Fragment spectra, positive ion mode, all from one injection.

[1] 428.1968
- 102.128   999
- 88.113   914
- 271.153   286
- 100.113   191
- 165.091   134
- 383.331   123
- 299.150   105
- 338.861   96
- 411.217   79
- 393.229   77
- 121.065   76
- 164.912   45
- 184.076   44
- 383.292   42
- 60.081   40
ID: By mass alone: 102.128 C6H16N+, 100.113 C6H14N+, 88.113 C5H14N+. Retention time: 1071 s.

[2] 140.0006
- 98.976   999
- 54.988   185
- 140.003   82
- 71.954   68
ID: Reads as inorganic or metal-containing ion. Confidence 0.80. Retention time: 1107 s.

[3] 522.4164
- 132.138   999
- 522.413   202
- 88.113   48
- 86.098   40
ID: By mass alone: 132.138 C7H18NO+. Formula candidates: C31H56NO5+, score 0.34. Retention time: 841 s.

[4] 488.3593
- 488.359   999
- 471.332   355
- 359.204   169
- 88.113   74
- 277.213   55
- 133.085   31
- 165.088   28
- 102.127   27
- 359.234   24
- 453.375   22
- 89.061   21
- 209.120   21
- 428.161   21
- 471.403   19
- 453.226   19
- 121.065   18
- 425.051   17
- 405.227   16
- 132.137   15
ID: Precursor loses NH3 to 471.332. By mass alone: 102.127 C6H16N+, 88.113 C5H14N+. Retention time: 1059 s.

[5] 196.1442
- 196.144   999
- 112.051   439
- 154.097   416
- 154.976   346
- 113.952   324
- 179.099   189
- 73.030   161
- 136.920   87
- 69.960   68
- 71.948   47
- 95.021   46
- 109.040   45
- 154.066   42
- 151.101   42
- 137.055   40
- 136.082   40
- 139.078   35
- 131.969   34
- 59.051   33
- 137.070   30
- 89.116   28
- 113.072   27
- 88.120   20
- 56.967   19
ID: Tentative composition C10H18N3O+. Another ion of the same compound would help confirm this. Retention time: 1077 s.

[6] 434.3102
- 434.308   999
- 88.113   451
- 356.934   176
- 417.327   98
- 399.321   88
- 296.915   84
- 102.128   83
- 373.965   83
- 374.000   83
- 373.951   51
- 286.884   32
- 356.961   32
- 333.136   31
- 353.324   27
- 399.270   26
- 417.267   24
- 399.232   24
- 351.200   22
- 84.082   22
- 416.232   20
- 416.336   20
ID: By mass alone: 102.128 C6H16N+, 88.113 C5H14N+. Retention time: 1040 s.

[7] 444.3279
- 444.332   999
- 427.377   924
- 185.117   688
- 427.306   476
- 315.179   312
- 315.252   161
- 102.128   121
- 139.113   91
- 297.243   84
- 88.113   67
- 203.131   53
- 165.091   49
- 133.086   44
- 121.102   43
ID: By mass alone: 139.113 C9H15O+, 102.128 C6H16N+, 88.113 C5H14N+. Retention time: 1044 s.

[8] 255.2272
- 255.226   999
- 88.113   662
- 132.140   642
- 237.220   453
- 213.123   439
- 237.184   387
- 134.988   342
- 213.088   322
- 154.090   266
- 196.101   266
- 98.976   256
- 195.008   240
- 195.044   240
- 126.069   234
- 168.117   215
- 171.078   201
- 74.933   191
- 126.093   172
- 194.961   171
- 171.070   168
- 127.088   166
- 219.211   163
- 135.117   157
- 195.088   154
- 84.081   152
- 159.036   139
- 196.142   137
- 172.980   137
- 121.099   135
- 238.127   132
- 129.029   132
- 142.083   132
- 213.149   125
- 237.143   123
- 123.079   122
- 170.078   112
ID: No confident match or formula. Retention time: 894 s.

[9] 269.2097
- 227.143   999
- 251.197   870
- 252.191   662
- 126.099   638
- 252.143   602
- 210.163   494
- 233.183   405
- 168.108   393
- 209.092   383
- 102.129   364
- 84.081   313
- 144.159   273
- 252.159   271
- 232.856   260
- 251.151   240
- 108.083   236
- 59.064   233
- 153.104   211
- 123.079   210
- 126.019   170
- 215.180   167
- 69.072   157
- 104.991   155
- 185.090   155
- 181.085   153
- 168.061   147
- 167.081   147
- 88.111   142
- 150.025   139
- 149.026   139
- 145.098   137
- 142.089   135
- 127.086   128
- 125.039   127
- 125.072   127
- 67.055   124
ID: By mass alone: 102.129 C6H16N+, 67.055 C5H7+. Retention time: 1129 s.

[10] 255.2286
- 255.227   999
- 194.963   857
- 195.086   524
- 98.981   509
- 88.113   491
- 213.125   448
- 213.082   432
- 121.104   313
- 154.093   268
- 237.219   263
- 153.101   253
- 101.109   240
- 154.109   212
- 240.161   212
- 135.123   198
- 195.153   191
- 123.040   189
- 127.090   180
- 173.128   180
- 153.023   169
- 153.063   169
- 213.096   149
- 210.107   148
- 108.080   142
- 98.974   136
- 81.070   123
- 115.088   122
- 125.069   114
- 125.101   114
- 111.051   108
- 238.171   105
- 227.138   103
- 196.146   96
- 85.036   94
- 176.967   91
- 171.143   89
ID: Precursor loses H2O to 237.219. Retention time: 1083 s.

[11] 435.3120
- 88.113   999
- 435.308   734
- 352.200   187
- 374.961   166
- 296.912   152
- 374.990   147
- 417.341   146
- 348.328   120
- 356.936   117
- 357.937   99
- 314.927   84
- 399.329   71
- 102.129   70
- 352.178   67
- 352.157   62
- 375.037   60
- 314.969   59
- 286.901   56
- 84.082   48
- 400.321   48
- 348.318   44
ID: By mass alone: 102.129 C6H16N+, 88.113 C5H14N+. Retention time: 906 s.

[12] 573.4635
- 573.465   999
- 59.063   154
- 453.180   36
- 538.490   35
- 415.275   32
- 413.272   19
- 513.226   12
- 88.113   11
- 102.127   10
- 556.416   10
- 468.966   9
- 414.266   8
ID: By mass alone: 102.127 C6H16N+, 88.113 C5H14N+. Retention time: 900 s.

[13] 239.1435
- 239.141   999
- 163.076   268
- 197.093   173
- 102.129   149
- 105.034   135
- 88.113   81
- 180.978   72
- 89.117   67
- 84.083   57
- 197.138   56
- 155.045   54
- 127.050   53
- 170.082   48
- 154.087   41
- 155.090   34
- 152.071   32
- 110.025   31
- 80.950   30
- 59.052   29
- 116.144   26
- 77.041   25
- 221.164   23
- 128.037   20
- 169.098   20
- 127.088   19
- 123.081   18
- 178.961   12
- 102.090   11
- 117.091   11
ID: By mass alone: 116.144 C7H18N+, 102.129 C6H16N+. Retention time: 1033 s.

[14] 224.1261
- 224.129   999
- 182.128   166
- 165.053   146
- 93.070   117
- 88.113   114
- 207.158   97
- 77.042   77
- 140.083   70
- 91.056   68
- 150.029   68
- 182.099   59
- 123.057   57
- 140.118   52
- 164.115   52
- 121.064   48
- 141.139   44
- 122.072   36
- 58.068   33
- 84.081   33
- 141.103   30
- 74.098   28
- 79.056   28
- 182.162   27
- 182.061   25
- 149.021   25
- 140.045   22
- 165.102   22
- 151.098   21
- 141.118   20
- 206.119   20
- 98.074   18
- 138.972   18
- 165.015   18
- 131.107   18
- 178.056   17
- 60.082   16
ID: Precursor loses C3H9N to 165.053. By mass alone: 88.113 C5H14N+, 84.081 C5H10N+, 60.082 C3H10N+. Retention time: 1070 s.

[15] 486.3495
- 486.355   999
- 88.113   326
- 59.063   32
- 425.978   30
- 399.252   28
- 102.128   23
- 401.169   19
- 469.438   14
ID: By mass alone: 102.128 C6H16N+, 88.113 C5H14N+. Retention time: 915 s.

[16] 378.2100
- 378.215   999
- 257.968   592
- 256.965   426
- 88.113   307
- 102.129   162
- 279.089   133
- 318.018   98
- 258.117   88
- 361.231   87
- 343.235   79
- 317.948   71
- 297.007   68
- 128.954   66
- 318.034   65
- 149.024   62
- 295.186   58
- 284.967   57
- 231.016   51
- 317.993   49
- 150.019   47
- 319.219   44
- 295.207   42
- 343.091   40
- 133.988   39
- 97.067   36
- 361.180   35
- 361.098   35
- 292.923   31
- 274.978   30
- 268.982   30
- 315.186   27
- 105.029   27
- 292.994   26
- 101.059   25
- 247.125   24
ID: By mass alone: 102.129 C6H16N+, 88.113 C5H14N+. Retention time: 956 s.

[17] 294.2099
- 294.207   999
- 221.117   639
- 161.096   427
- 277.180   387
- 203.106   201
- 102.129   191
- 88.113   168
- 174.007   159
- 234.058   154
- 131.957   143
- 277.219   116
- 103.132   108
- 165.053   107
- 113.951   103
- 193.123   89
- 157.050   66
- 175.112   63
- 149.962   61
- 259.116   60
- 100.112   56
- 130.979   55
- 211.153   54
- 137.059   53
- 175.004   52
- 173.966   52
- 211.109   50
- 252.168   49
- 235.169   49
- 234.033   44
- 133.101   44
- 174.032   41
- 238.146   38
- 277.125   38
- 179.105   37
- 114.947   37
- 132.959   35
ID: By mass alone: 102.129 C6H16N+, 100.112 C6H14N+. Retention time: 947 s.

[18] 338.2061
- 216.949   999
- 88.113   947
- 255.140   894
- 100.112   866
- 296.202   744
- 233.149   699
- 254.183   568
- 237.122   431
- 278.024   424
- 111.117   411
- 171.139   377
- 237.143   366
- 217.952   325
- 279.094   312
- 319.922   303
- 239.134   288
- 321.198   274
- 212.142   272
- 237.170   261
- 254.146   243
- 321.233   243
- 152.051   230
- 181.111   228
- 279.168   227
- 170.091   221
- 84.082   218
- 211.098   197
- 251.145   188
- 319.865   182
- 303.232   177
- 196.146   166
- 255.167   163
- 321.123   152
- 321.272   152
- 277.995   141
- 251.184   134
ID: By mass alone: 111.117 C8H15+, 100.112 C6H14N+, 88.113 C5H14N+. Retention time: 1079 s.

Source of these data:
Organism or sample type: Mus musculus
Run details: genotype: db/m; health: control; enos background: +/+; material: retina
Data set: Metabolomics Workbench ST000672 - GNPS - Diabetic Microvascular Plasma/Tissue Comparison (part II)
Keywords: Metabolomics Workbench, ST000672, MS analysis
MassIVE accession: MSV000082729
